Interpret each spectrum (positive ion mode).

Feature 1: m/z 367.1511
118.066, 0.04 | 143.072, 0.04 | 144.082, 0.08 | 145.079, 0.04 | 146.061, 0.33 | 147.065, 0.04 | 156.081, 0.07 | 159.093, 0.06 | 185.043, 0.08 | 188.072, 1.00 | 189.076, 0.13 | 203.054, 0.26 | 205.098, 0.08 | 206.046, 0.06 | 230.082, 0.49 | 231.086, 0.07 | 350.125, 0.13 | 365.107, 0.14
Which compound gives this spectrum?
[M+H]+ of C17H22N2O7; a weak lead is 1-beta-D-Glucopyranosyl-L-tryptophan, NC(Cc1cn(C2OC(CO)C(O)C(O)C2O)c2ccccc12)C(=O)O or something close to it. Estimated probability 0.67. Eluted at 0.6 min.
Candidates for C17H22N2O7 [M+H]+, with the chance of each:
- 1-beta-D-Glucopyranosyl-L-tryptophan, NC(Cc1cn(C2OC(CO)C(O)C(O)C2O)c2ccccc12)C(=O)O, p=0.18
- Tryptophan 2-C-mannoside, NC(Cc1c(C2OC(CO)C(O)C(O)C2O)[nH]c2ccccc12)C(=O)O, p=0.07
- none of these, p=0.75
Assigned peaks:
- 350.125: C17H20NO7+ (NH3 lost)
- 230.082: C13H12NO3+ (C4H11NO4 lost)
- 206.046: C10H8NO4+ (C7H15NO3 lost)
- 205.098: C11H13N2O2+ (C6H10O5 lost)
- 188.072: C11H10NO2+ (C6H13NO5 lost)
- 185.043: C3H9N2O7+ (C14H14 lost)
- 159.093: C10H11N2+
- 156.081: C11H10N+
- 146.061: C9H8NO+
- 144.082: C10H10N+
- 118.066: C8H8N+

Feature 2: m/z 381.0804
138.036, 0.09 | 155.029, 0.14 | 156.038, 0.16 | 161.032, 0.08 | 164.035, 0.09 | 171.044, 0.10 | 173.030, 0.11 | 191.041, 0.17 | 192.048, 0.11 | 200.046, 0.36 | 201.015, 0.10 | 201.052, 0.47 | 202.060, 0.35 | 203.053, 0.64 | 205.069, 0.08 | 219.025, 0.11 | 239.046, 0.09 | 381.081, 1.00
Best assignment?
Reads as inorganic or metal-containing ion. This scan alone may not settle the call. Estimated probability 0.75. Eluted at 0.2 min.

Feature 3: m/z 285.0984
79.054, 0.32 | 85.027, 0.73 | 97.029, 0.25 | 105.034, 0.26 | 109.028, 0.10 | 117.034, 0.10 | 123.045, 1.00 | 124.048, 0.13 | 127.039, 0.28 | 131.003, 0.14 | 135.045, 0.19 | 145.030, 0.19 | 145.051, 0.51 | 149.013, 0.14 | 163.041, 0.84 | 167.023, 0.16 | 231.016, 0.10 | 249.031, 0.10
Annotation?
Likely Benzoyl-beta-D-glucoside, O=C(OC1OC(CO)C(O)C(O)C1O)c1ccccc1 or a close isomer (C13H16O7, [M+H]+). Class: Organooxygen compounds. Estimated probability 0.73. Eluted at 2.2 min.
Candidates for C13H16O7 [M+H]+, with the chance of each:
- Benzoyl-beta-D-glucoside, O=C(OC1OC(CO)C(O)C(O)C1O)c1ccccc1, p=0.73
- none of these, p=0.27
Assigned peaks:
- 163.041: C9H7O3+ (C4H10O4 lost)
- 145.051: C6H9O4+ (C7H8O3 lost)
- 145.030: C9H5O2+ (C4H12O5 lost)
- 135.045: C8H7O2+ (C5H10O5 lost)
- 127.039: C6H7O3+ (C7H10O4 lost)
- 123.045: C7H7O2+ (C6H10O5 lost)
- 117.034: C8H5O+ (C5H12O6 lost)
- 109.028: C6H5O2+ (C7H12O5 lost)
- 105.034: C7H5O+ (C6H12O6 lost)
- 97.029: C5H5O2+ (C8H12O5 lost)
- 85.027: C4H5O2+
- 79.054: C6H7+

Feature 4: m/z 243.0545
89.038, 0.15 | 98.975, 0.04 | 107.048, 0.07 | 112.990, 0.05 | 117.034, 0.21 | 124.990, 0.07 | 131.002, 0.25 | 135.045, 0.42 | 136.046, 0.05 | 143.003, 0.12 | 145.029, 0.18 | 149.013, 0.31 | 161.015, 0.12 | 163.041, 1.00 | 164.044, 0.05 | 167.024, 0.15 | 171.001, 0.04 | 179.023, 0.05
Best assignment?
Probably not a sample metabolite as such: calcium adduct ion, CaC7H13N3O4+. Estimated probability 0.68. Eluted at 2.0 min.

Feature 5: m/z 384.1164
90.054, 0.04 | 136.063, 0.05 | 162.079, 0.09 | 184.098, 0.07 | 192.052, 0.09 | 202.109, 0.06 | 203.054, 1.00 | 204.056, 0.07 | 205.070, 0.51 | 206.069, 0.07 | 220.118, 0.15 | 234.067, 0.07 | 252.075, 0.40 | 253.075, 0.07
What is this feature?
[M+H]+ of C14H17N5O8; best candidate, uncertain: S-N6-succinyladenosine, O=C(O)CC(Nc1ncnc2c1ncn2C1OC(CO)C(O)C1O)C(=O)O. Estimated probability 0.69. Eluted at 0.7 min.
Candidates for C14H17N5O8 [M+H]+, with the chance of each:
- S-N6-succinyladenosine, O=C(O)CC(Nc1ncnc2c1ncn2C1OC(CO)C(O)C1O)C(=O)O, p=0.69
- none of these, p=0.31
Assigned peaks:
- 252.075: C9H10N5O4+ (C5H8O4 lost)
- 206.069: C8H8N5O2+ (C6H10O6 lost)
- 184.098: C9H14NO3+
- 162.079: C7H8N5+
- 136.063: C5H6N5+

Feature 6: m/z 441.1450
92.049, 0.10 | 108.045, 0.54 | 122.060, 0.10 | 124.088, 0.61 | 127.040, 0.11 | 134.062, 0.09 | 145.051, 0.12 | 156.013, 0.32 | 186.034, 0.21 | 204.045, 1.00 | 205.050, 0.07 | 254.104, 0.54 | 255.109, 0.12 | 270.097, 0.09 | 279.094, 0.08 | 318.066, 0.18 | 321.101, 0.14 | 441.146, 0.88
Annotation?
[M+H]+ of C18H24N4O7S, probably Cc1cc(C)nc(NS(=O)(=O)c2ccc(NC3OC(CO)C(O)C(O)C3O)cc2)n1. Class: Benzene and substituted derivatives. Estimated probability 0.76. Eluted at 1.0 min.
Candidates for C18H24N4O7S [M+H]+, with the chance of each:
- Cc1cc(C)nc(NS(=O)(=O)c2ccc(NC3OC(CO)C(O)C(O)C3O)cc2)n1, p=0.76
- none of these, p=0.24
Assigned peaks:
- 441.146: C18H25N4O7S+ precursor
- 318.066: C12H16NO7S+ (*S(=O)(=O)c1ccc(NC2OC(CO)C(O)C(O)C2O)cc1)
- 254.104: C12H16NO5+ (*c1ccc(NC2OC(CO)C(O)C(O)C2O)cc1)
- 156.013: C6H6NO2S+
- 134.062: C8H8NO+
- 127.040: C6H7O3+
- 124.088: C6H10N3+ (*Nc1nc(C)cc(C)n1)
- 122.060: C7H8NO+
- 108.045: C6H6NO+
- 92.049: C6H6N+

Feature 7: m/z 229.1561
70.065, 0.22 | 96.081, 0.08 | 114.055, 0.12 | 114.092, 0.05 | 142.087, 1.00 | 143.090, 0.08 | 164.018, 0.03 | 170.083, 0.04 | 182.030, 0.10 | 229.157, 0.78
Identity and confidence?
[M]+ of C11H21N2O3; best candidate, uncertain: Tmap, CC(C(=O)N1CCCC1C(=O)[O-])[N+](C)(C)C. Estimated probability 0.67. Eluted at 0.4 min.
Candidates, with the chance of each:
- Tmap, CC(C(=O)N1CCCC1C(=O)[O-])[N+](C)(C)C as [M]+, p=0.67
- C[N+](C)(C)CCC(=O)N1CCCC1C(=O)O as [M]+ (in silico), p=0.03
- none of these, p=0.30
Assigned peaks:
- 229.157: C11H21N2O3+ precursor
- 170.083: C8H12NO3+ (C3H9N lost)
- 142.087: C7H12NO2+ (C4H9NO lost)
- 114.092: C6H12NO+ (C5H9NO2 lost)
- 114.055: C5H8NO2+ (C6H13NO lost)
- 96.081: C6H10N+ (C5H11NO3 lost)
- 70.065: C4H8N+ (C7H13NO3 lost)

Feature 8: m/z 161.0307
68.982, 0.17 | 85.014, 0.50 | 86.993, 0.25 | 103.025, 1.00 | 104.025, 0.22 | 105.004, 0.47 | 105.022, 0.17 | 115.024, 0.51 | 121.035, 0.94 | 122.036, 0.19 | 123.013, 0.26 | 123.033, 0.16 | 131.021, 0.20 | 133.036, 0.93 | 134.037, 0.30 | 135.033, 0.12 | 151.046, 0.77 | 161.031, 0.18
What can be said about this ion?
Probably not a sample metabolite as such: magnesium adduct ion, MgC4H9O5+. Estimated probability 0.82. Eluted at 0.2 min.

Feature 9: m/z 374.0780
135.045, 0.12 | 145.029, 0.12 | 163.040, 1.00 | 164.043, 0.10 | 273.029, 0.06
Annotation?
Formula candidates: C13H17N3O8P+, score 0.10. Eluted at 2.0 min.

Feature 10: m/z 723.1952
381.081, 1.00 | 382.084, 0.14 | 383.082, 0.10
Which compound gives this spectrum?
Formula candidates: C36H35O16+, score 0.30. Eluted at 0.3 min.

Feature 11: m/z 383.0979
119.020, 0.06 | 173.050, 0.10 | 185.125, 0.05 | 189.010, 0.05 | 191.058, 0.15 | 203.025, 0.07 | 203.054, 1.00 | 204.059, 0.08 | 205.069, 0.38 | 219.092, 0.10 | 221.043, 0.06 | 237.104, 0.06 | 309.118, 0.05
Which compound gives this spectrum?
No confident match or formula. Eluted at 0.9 min.

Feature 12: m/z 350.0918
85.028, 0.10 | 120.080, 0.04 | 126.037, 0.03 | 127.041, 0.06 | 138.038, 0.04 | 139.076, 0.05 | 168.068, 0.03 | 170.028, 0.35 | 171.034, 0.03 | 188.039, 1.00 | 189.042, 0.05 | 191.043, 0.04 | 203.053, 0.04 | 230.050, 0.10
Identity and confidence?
C13H20NO8S+; most likely C13H19NO8S as [M+H]+. No structure assigned. This scan alone may not settle the call. Estimated probability 0.72. Eluted at 0.5 min.
Assigned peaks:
- 230.050: C9H12NO4S+ (C4H8O4 lost)
- 188.039: C7H10NO3S+ (C6H10O5 lost)
- 170.028: C7H8NO2S+ (C6H12O6 lost)
- 139.076: C8H11O2+
- 120.080: C8H10N+
- 85.028: C4H5O2+

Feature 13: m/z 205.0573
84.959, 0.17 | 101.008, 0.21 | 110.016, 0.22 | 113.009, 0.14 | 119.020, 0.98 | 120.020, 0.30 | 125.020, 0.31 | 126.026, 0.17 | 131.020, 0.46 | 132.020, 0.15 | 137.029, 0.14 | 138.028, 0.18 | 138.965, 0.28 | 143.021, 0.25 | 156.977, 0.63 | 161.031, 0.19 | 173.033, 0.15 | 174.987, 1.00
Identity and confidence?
No annotation. Eluted at 0.2 min.

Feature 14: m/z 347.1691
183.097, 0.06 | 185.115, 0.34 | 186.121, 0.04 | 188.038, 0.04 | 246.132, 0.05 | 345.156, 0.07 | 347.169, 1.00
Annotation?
C14H28NaO8+; most likely C14H28O8 as [M+Na]+. No structure assigned. Estimated probability 0.87. Eluted at 0.8 min.
Candidates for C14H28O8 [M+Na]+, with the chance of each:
- CCCCOCCOCCOC1OC(CO)C(O)C(O)C1O, p=0.14
- none of these, p=0.86
Assigned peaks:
- 347.169: C14H28NaO8+ precursor
- 185.115: C8H18NaO3+ (C6H10O5 lost)

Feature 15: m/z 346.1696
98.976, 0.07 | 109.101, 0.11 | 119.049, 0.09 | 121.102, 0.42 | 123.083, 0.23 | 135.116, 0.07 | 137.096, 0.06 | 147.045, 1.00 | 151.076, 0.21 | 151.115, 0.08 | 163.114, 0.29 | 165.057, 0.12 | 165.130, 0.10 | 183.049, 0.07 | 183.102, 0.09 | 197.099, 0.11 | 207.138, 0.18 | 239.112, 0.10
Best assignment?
Formula candidates: C16H28NO5S+, score 0.55. The first would be C16H27NO5S as [M+H]+. Under C16H28NO5S+: fragment formulas: 239.112 C13H19O2S+, 207.138 C13H19O2+, 183.102 C10H15O3+, 183.049 C9H11O2S+, 165.057 C6H13O3S+, 163.114 C11H15O+, 151.076 C9H11O2+, 147.045 C9H7O2+, 137.096 C9H13O+, 135.116 C10H15+, 123.083 C8H11O+, 121.102 C9H13+, 119.049 C8H7O+, 109.101 C8H13+, 98.976 H3O4S+. Eluted at 1.8 min.

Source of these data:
Source given for the study: food metagenome
Instrument: maXis
Material: supernatant from fermenting juice
Strain: apple variety Ribston Pippen
Method: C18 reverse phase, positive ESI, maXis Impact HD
Time: day 2 of fermentation
Latitude and longitude as deposited: 33.07 N, 116.59 W
Extract: methanol
Data set: GFOP - Food - Plate1-26;28
